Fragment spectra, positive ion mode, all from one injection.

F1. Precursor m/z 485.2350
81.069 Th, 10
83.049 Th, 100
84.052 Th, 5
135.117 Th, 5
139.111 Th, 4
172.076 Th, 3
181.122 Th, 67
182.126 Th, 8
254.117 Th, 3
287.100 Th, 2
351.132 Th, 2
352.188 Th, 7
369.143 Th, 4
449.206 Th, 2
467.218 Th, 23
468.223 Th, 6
Precursor loses H2O to 467.218. By mass alone: 135.117 C10H15+. RT 503 s.

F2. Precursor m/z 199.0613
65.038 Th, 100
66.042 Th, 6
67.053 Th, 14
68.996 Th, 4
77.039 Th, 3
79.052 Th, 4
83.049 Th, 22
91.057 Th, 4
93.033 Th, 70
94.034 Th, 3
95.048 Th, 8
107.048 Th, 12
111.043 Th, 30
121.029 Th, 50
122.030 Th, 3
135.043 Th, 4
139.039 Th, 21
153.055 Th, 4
Ion C9H11O5+, likely [M+H]+ of C9H10O5; structure open. (p = 0.78). RT 505 s.
Fragment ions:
m/z 65.038 C5H5+
m/z 67.053 C5H7+
m/z 68.996 C3HO2+
m/z 83.049 C5H7O+
m/z 93.033 C6H5O+
m/z 95.048 C6H7O+
m/z 107.048 C7H7O+
m/z 111.043 C6H7O2+
m/z 121.029 C7H5O2+
m/z 139.039 C7H7O3+

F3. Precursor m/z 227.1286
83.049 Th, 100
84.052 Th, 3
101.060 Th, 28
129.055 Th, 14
Formula candidates: C12H19O4+ 0.74. The first would be C12H18O4 as [M+H]+. Under C12H19O4+: fragments: 129.055 C6H9O3+, 101.060 C5H9O2+, 83.049 C5H7O+. RT 483 s.

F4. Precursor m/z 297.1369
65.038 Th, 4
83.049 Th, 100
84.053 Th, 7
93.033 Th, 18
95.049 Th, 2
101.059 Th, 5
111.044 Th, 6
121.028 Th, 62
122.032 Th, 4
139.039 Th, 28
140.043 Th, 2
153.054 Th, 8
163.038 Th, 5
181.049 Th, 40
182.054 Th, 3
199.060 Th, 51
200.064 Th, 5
Formula candidates: C15H21O6+ 0.14. RT 503 s.

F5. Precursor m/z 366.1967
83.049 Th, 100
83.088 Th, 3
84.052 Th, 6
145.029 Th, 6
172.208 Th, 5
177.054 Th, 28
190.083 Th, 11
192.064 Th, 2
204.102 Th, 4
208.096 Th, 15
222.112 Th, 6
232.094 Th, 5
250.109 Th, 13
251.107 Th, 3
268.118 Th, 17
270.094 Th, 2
Tentative composition C19H28NO6+. (p = 0.81). RT 486 s.
Fragment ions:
m/z 83.049 C5H7O+
m/z 145.029 C9H5O2+
m/z 177.054 C10H9O3+
m/z 208.096 C11H14NO3+
m/z 222.112 C12H16NO3+
m/z 250.109 C13H16NO4+
m/z 268.118 C13H18NO5+

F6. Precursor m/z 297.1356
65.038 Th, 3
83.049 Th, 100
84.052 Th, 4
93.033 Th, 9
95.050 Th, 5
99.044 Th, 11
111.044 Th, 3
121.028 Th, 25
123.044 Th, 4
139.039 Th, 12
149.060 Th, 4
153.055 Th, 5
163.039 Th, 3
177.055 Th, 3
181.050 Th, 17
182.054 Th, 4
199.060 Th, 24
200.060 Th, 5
Formula candidates: C15H21O6+ 0.70. The first would be C15H20O6 as [M+H]+. Under C15H21O6+: fragment formulas: 199.060 C9H11O5+, 181.050 C9H9O4+, 153.055 C8H9O3+, 139.039 C7H7O3+, 121.028 C7H5O2+, 99.044 C5H7O2+, 95.050 C6H7O+, 93.033 C6H5O+, 83.049 C5H7O+. RT 501 s.

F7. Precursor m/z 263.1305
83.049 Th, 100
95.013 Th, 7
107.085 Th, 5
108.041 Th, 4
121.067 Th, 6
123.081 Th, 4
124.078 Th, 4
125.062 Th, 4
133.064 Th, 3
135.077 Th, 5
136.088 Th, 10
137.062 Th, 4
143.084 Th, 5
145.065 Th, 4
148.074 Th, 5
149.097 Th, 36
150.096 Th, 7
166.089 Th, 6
Ion C15H19O4+, likely [M+H]+ of C15H18O4; structure open. (p = 0.76). RT 492 s.
Fragment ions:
m/z 83.049 C5H7O+
m/z 95.013 C5H3O2+
m/z 107.085 C8H11+
m/z 123.081 C8H11O+
m/z 143.084 C11H11+
m/z 149.097 C10H13O+
Candidates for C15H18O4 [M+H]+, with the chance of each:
C=C1C(=O)OCC1CC(=O)C(C)=CC(=O)C=C(C)C 13%
not listed 87%

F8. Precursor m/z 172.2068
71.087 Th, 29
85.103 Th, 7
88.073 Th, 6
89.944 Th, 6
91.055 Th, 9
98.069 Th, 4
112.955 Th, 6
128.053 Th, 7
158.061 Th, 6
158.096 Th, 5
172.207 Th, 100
The ion is C11H26N+. RT 487 s.

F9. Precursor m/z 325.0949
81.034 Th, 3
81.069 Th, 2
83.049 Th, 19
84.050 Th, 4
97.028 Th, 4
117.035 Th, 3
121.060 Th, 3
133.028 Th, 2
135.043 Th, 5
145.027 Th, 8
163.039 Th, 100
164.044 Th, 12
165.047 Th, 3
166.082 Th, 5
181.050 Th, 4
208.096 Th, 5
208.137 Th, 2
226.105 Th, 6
Ion C15H17O8+, likely [M+H]+ of C15H16O8; structure open. (p = 0.77). RT 491 s.
Fragment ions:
m/z 83.049 C5H7O+
m/z 97.028 C5H5O2+
m/z 135.043 C8H7O2+
m/z 145.027 C9H5O2+
m/z 163.039 C9H7O3+
m/z 181.050 C9H9O4+

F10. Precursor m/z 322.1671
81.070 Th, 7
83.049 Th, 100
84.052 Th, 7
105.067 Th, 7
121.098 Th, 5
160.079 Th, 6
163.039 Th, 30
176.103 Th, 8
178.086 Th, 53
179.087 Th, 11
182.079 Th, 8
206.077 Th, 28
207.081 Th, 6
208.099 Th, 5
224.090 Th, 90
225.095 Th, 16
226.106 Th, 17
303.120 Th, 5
Tentative composition C17H24NO5+. (p = 0.59). RT 494 s.
Fragment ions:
m/z 81.070 C6H9+
m/z 83.049 C5H7O+
m/z 163.039 C9H7O3+
m/z 178.086 C10H12NO2+
m/z 182.079 C9H12NO3+
m/z 224.090 C11H14NO4+
m/z 226.106 C11H16NO4+

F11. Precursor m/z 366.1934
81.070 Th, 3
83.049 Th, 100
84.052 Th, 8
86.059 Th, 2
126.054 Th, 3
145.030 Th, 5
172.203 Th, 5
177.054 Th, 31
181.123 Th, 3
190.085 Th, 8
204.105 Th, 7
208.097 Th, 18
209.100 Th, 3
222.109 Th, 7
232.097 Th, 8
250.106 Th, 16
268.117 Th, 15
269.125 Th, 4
Tentative composition C19H28NO6+. (p = 0.81). RT 485 s.
Fragment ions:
m/z 83.049 C5H7O+
m/z 177.054 C10H9O3+
m/z 190.085 C11H12NO2+
m/z 208.097 C11H14NO3+
m/z 232.097 C13H14NO3+
m/z 250.106 C13H16NO4+
m/z 268.117 C13H18NO5+

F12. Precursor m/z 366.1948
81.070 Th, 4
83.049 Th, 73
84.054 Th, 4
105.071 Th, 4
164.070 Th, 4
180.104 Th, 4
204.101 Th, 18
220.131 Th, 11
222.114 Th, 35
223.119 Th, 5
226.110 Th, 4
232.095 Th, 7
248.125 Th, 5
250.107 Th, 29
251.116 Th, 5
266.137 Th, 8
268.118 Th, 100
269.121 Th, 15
Unknown. RT 499 s.

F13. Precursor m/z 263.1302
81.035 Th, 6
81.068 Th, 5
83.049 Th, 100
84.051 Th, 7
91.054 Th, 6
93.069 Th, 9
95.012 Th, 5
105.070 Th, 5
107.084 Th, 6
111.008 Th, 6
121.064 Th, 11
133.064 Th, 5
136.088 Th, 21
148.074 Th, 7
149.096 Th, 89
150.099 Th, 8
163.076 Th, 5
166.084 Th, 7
Ion C15H19O4+, likely [M+H]+ of C15H18O4; structure open. (p = 0.77). RT 493 s.
Fragment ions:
m/z 81.035 C5H5O+
m/z 81.068 C6H9+
m/z 83.049 C5H7O+
m/z 91.054 C7H7+
m/z 93.069 C7H9+
m/z 95.012 C5H3O2+
m/z 105.070 C8H9+
m/z 111.008 C5H3O3+
m/z 121.064 C8H9O+
m/z 133.064 C9H9O+
m/z 149.096 C10H13O+
m/z 163.076 C10H11O2+
Candidates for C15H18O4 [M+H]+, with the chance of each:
C=C1C(=O)OCC1CC(=O)C(C)=CC(=O)C=C(C)C 13%
not listed 87%

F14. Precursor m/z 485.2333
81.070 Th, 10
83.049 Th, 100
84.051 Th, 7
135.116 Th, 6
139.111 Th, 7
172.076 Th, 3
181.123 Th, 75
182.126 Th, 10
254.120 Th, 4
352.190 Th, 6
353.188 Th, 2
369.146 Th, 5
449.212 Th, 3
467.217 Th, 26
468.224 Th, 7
Precursor loses H2O to 467.217. By mass alone: 81.070 C6H9+. RT 502 s.

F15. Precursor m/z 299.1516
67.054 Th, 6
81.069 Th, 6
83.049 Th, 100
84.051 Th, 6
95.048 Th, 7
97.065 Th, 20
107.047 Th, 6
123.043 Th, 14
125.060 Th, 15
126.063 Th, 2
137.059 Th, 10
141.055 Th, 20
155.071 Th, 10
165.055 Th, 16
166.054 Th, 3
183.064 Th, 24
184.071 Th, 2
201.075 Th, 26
Tentative composition C15H23O6+. (p = 0.53). RT 470 s.
Fragment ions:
m/z 67.054 C5H7+
m/z 81.069 C6H9+
m/z 83.049 C5H7O+
m/z 95.048 C6H7O+
m/z 97.065 C6H9O+
m/z 123.043 C7H7O2+
m/z 125.060 C7H9O2+
m/z 137.059 C8H9O2+
m/z 141.055 C7H9O3+
m/z 155.071 C8H11O3+
m/z 165.055 C9H9O3+
m/z 183.064 C9H11O4+
m/z 201.075 C9H13O5+

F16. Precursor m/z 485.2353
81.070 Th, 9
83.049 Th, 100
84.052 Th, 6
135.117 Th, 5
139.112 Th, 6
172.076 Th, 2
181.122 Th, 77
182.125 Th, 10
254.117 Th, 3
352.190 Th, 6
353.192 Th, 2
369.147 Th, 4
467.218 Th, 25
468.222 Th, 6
Precursor loses H2O to 467.218. By mass alone: 135.117 C10H15+, 81.070 C6H9+. RT 502 s.

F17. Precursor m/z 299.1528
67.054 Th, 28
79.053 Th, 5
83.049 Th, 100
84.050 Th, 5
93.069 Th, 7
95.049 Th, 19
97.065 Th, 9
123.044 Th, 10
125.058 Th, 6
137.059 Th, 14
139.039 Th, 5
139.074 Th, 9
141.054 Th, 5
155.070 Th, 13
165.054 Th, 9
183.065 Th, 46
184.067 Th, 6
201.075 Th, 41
Tentative composition C15H23O6+. (p = 0.53). RT 485 s.
Fragment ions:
m/z 67.054 C5H7+
m/z 79.053 C6H7+
m/z 83.049 C5H7O+
m/z 93.069 C7H9+
m/z 95.049 C6H7O+
m/z 97.065 C6H9O+
m/z 123.044 C7H7O2+
m/z 125.058 C7H9O2+
m/z 137.059 C8H9O2+
m/z 139.039 C7H7O3+
m/z 139.074 C8H11O2+
m/z 141.054 C7H9O3+
m/z 155.070 C8H11O3+
m/z 165.054 C9H9O3+
m/z 183.065 C9H11O4+
m/z 201.075 C9H13O5+

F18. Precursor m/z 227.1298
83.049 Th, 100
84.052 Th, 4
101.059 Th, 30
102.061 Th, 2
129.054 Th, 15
Formula candidates: C12H19O4+ 0.58. The first would be C12H18O4 as [M+H]+. Under C12H19O4+: fragment formulas: 129.054 C6H9O3+, 101.059 C5H9O2+, 83.049 C5H7O+. RT 484 s.

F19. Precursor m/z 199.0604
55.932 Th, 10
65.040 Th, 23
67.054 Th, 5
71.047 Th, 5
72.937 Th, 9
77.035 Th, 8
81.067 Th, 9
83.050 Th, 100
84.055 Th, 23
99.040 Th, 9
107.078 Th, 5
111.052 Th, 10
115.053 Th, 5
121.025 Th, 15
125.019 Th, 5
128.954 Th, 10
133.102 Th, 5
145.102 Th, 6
The ion is C9H11O5+. This scan alone may not settle the call. (p = 0.95). RT 500 s.
Fragment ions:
m/z 65.040 C5H5+
m/z 67.054 C5H7+
m/z 83.050 C5H7O+

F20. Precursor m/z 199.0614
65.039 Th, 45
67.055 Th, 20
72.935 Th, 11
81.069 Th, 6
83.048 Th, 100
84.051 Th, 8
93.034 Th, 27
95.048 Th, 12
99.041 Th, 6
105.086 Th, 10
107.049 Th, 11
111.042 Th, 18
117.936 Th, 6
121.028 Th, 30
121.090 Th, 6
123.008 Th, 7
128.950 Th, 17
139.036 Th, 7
Ion C9H11O5+, likely [M+H]+ of C9H10O5; structure open. (p = 0.75). RT 501 s.
Fragment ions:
m/z 65.039 C5H5+
m/z 67.055 C5H7+
m/z 81.069 C6H9+
m/z 83.048 C5H7O+
m/z 93.034 C6H5O+
m/z 95.048 C6H7O+
m/z 107.049 C7H7O+
m/z 111.042 C6H7O2+
m/z 121.028 C7H5O2+

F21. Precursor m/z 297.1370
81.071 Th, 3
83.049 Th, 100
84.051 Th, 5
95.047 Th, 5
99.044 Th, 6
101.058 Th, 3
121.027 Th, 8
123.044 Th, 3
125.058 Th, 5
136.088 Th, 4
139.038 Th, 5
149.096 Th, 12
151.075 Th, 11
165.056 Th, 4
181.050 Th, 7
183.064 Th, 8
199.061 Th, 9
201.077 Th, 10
Precursor loses C6H10O4 to 151.075. Formula candidates: C16H17N4O2+ 0.41. RT 496 s.

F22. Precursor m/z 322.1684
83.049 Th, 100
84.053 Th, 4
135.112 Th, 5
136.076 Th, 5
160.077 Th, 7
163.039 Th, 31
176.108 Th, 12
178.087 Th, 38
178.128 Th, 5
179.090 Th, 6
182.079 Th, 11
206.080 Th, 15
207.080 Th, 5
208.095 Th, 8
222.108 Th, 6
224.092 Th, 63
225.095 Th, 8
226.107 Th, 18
Tentative composition C17H24NO5+. (p = 0.59). RT 493 s.
Fragment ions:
m/z 83.049 C5H7O+
m/z 136.076 C8H10NO+
m/z 160.077 C10H10NO+
m/z 163.039 C9H7O3+
m/z 176.108 C11H14NO+
m/z 178.087 C10H12NO2+
m/z 182.079 C9H12NO3+
m/z 206.080 C11H12NO3+
m/z 207.080 C15H11O+
m/z 208.095 C11H14NO3+
m/z 224.092 C11H14NO4+
m/z 226.107 C11H16NO4+

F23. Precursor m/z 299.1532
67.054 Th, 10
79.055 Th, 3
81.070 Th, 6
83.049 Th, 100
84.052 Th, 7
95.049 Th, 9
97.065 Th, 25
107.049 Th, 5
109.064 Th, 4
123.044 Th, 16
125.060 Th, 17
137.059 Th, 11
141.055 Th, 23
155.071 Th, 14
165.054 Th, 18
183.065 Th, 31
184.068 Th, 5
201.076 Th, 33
Tentative composition C15H23O6+. (p = 0.53). RT 470 s.
Fragment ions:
m/z 67.054 C5H7+
m/z 81.070 C6H9+
m/z 83.049 C5H7O+
m/z 95.049 C6H7O+
m/z 97.065 C6H9O+
m/z 107.049 C7H7O+
m/z 109.064 C7H9O+
m/z 123.044 C7H7O2+
m/z 125.060 C7H9O2+
m/z 137.059 C8H9O2+
m/z 141.055 C7H9O3+
m/z 155.071 C8H11O3+
m/z 165.054 C9H9O3+
m/z 183.065 C9H11O4+
m/z 201.076 C9H13O5+

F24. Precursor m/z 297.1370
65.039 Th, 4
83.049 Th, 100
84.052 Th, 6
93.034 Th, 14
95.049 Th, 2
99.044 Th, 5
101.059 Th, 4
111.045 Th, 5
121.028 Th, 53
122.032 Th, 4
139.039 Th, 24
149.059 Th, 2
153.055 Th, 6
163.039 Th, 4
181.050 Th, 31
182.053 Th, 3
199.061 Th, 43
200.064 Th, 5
Formula candidates: C16H17N4O2+ 0.45; C15H21O6+ 0.12. RT 502 s.

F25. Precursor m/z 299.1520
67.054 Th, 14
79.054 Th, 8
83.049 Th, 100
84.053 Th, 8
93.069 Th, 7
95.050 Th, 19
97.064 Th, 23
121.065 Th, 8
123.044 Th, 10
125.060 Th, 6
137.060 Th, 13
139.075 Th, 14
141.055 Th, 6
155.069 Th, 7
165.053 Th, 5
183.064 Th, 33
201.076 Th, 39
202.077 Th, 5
Tentative composition C15H23O6+. (p = 0.53). RT 486 s.
Fragment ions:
m/z 67.054 C5H7+
m/z 79.054 C6H7+
m/z 83.049 C5H7O+
m/z 93.069 C7H9+
m/z 95.050 C6H7O+
m/z 97.064 C6H9O+
m/z 121.065 C8H9O+
m/z 123.044 C7H7O2+
m/z 125.060 C7H9O2+
m/z 137.060 C8H9O2+
m/z 139.075 C8H11O2+
m/z 141.055 C7H9O3+
m/z 155.069 C8H11O3+
m/z 165.053 C9H9O3+
m/z 183.064 C9H11O4+
m/z 201.076 C9H13O5+

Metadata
Organisms in the study include: Myoporeae, Eremophila, Bontia daphnoides, Myoporum
Instrument: micrOTOF-Q II
Material: leaf extract
Title: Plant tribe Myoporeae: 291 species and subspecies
